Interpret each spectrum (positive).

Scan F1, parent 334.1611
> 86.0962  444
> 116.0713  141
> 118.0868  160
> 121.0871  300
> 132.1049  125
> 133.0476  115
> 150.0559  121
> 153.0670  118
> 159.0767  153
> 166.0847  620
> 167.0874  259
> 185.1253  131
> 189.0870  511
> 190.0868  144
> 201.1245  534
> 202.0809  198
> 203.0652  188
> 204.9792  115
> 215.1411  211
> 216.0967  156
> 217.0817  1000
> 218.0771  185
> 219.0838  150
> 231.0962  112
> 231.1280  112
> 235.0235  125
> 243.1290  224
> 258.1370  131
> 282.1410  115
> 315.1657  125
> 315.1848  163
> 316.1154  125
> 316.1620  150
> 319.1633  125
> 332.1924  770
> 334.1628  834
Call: Composition C13H24N3O7+; not identified further. This scan alone may not settle the call. Eluted at 73 s.

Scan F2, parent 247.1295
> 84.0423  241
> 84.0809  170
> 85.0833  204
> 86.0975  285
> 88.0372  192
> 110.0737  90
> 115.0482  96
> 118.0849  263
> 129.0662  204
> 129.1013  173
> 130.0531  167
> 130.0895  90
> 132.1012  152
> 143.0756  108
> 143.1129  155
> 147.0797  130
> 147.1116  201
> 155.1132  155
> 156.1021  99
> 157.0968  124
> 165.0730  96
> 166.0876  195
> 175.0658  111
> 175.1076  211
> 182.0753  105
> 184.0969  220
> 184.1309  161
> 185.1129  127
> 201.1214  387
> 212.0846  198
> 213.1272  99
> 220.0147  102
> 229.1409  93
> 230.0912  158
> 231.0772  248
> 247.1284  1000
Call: Composition C10H19N2O5+; not identified further. This scan alone may not settle the call. Eluted at 74 s.

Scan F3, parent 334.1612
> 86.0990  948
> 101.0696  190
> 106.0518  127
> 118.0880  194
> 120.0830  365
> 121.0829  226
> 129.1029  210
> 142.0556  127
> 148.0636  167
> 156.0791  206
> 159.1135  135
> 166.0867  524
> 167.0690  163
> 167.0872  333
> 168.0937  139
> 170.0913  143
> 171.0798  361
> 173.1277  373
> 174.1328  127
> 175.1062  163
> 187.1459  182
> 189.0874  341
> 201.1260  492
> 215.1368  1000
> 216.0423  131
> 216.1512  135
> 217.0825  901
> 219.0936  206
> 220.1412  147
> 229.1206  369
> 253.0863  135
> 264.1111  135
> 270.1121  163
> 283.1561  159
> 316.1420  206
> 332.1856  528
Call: Composition C13H24N3O7+; not identified further. This scan alone may not settle the call. Eluted at 74 s.

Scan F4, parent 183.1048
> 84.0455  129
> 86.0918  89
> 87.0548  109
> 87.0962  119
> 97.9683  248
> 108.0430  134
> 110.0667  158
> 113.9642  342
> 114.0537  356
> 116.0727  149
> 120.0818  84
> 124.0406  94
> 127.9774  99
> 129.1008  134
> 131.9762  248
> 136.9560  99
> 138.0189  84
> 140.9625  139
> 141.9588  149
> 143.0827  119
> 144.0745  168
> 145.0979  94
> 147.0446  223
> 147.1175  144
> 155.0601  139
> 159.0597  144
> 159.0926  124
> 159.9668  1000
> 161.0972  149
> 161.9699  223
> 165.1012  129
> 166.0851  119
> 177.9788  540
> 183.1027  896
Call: No annotation. Eluted at 74 s.

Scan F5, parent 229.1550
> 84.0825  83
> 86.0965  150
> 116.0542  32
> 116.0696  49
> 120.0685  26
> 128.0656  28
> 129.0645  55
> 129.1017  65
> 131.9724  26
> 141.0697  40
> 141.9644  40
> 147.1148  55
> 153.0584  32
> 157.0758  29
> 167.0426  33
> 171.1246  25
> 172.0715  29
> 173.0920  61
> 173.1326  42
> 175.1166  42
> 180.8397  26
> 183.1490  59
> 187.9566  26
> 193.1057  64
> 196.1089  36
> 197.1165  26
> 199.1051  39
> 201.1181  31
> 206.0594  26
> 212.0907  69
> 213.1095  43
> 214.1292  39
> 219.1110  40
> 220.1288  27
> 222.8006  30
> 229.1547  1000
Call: Tentative composition C11H21N2O3+. Eluted at 75 s.

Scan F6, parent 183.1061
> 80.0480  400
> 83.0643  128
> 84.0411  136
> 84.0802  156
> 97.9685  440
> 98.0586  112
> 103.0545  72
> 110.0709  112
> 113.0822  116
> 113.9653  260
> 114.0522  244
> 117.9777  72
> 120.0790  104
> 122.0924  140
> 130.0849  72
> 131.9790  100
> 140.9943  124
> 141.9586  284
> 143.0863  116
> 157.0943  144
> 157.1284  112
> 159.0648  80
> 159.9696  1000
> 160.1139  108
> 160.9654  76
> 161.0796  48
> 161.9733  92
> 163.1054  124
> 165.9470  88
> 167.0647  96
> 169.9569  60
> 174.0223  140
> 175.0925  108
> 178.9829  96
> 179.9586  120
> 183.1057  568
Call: Fragments with one fitting formula: 143.0863 C11H11+. Eluted at 75 s.

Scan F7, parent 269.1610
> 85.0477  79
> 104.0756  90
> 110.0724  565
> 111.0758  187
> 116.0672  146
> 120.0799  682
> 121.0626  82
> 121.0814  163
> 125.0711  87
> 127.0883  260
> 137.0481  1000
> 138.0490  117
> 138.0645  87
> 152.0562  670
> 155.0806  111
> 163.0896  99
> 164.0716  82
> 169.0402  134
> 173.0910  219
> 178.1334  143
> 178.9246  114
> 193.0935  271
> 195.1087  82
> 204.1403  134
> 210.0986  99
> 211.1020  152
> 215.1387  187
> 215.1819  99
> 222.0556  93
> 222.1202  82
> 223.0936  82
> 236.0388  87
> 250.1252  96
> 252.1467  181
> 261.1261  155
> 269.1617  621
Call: Fragments with one fitting formula: 125.0711 C6H9N2O+, 120.0799 C8H10N+. Possible markers: 120.0799 (phenylalanine immonium). Eluted at 75 s.

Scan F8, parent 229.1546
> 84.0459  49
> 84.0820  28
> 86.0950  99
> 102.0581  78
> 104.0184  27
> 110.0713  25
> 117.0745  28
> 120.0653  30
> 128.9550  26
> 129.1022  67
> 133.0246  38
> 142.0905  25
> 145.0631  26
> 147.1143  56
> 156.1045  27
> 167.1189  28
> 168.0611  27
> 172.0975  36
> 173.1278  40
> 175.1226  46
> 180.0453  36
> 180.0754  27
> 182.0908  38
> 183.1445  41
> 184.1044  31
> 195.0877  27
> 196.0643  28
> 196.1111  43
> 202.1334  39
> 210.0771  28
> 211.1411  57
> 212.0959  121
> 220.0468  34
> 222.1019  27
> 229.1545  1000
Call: Tentative composition C11H21N2O3+. Eluted at 76 s.

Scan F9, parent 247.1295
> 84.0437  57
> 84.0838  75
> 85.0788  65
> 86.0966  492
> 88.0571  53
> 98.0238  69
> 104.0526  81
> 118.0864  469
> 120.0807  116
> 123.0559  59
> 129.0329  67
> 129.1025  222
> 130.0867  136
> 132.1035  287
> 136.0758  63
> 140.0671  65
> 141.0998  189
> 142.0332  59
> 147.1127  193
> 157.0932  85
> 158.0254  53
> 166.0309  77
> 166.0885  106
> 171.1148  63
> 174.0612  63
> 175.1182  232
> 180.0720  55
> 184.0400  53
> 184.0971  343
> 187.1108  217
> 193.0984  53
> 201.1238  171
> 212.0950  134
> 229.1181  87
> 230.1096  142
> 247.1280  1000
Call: C10H19N2O5+; most likely C10H18N2O5 as [M+H]+. No structure assigned. Class: Carboxylic acids and derivatives. Eluted at 76 s.
Fragment ions: m/z 247.1280 C10H19N2O5+ precursor | m/z 229.1181 C10H17N2O4+ (loss of H2O) | m/z 201.1238 C9H17N2O3+ (loss of CH2O2) | m/z 184.0971 C9H14NO3+ (loss of CH5NO2) | m/z 147.1127 C6H15N2O2+ | m/z 136.0758 C8H10NO+ | m/z 130.0867 C6H12NO2+ | m/z 129.1025 C6H13N2O+ | m/z 129.0329 C9H5O+ | m/z 123.0559 C6H7N2O+ | m/z 120.0807 C8H10N+ | m/z 118.0864 C5H12NO2+ | m/z 98.0238 C4H4NO2+ | m/z 86.0966 C5H12N+ | m/z 84.0437 C4H6NO+
Chance of each structure for C10H18N2O5 [M+H]+: aspartylleucine, CC(C)CC(NC(=O)C(N)CC(=O)O)C(=O)O 0.14 | Asp-Ile, CCC(C)C(NC(=O)C(N)CC(=O)O)C(=O)O 0.04 | not listed 0.82

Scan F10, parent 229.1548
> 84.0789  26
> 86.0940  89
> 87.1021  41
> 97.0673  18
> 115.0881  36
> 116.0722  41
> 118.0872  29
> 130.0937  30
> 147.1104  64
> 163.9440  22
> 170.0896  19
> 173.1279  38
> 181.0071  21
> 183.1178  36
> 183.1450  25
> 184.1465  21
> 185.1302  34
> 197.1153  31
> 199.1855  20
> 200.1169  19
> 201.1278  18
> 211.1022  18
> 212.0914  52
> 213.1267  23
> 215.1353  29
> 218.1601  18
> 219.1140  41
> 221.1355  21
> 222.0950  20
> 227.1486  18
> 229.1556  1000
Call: Tentative composition C11H21N2O3+. This spectrum alone may not be enough to confirm it. Eluted at 77 s.

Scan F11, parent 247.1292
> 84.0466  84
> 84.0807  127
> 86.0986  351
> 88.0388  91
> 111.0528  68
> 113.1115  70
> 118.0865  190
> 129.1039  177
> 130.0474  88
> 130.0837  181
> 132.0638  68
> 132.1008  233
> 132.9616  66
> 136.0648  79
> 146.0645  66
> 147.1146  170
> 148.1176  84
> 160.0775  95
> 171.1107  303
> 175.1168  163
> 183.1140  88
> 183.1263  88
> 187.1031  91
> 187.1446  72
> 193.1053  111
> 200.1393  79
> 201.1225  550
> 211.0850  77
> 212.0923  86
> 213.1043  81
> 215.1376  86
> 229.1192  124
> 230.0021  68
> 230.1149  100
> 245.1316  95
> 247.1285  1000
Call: Composition C10H19N2O5+; not identified further. Eluted at 77 s.

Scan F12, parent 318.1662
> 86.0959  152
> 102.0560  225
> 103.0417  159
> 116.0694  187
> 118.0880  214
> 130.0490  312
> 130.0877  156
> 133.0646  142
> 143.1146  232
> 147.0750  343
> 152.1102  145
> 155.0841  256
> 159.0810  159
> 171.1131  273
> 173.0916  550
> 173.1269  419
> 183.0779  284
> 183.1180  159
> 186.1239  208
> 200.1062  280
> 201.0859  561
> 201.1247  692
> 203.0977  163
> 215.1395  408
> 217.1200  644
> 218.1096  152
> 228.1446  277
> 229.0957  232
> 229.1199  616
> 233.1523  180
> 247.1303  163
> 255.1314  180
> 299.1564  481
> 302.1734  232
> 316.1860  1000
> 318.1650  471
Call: Tentative composition C13H24N3O6+. This scan alone may not settle the call. Eluted at 77 s.

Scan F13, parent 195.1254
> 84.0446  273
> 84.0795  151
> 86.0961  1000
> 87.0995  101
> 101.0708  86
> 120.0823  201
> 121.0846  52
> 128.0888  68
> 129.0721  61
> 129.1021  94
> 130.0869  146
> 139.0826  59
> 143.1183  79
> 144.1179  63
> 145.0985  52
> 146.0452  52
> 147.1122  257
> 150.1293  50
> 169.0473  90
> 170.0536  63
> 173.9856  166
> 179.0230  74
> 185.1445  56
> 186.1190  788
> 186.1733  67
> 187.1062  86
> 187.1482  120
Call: Fragments with one fitting formula: 130.0869 C6H12NO2+, 101.0708 C4H9N2O+, 86.0961 C5H12N+, 84.0446 C4H6NO+. Possible markers: 86.0961 (leucine or isoleucine immonium), 84.0446 (glutamate or glutamine fragment). Eluted at 78 s.

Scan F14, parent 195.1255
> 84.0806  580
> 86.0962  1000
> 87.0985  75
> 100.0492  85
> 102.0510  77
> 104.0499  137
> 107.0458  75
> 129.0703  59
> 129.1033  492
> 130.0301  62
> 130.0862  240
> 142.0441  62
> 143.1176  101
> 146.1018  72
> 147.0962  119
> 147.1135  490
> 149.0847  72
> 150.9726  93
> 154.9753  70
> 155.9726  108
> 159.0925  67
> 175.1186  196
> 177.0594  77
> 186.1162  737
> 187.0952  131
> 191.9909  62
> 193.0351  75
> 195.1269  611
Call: Neutral losses: HF to 175.1186. Fragments with one fitting formula: 104.0499 C7H6N+, 86.0962 C5H12N+, 84.0806 C5H10N+. Possible markers: 86.0962 (leucine or isoleucine immonium), 84.0806 (lysine or pipecolate immonium). Eluted at 79 s.

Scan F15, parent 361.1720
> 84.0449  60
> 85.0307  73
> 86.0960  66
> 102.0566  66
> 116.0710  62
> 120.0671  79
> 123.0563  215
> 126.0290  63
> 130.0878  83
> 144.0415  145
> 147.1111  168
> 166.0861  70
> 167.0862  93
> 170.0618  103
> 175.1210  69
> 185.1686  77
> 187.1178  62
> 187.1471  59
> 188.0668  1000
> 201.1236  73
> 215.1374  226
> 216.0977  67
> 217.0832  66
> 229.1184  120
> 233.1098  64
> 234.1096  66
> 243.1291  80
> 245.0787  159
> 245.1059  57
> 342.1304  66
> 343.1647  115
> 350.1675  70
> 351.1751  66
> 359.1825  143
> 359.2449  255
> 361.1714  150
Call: Fragments with one fitting formula: 116.0710 C5H10NO2+, 86.0960 C5H12N+, 84.0449 C4H6NO+. Eluted at 80 s.

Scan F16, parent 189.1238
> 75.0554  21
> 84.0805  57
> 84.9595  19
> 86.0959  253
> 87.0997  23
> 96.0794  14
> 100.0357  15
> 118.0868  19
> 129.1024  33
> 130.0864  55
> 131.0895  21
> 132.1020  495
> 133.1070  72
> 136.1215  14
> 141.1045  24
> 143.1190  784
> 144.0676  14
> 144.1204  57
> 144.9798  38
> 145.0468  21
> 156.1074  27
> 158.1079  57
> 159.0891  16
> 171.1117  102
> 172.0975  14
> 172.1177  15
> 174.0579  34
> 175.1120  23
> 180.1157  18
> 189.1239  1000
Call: Composition C8H17N2O3+; not identified further. This scan alone may not settle the call. Eluted at 80 s.

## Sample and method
Organism or sample type: Mus musculus
MS platform: maXis
Preparation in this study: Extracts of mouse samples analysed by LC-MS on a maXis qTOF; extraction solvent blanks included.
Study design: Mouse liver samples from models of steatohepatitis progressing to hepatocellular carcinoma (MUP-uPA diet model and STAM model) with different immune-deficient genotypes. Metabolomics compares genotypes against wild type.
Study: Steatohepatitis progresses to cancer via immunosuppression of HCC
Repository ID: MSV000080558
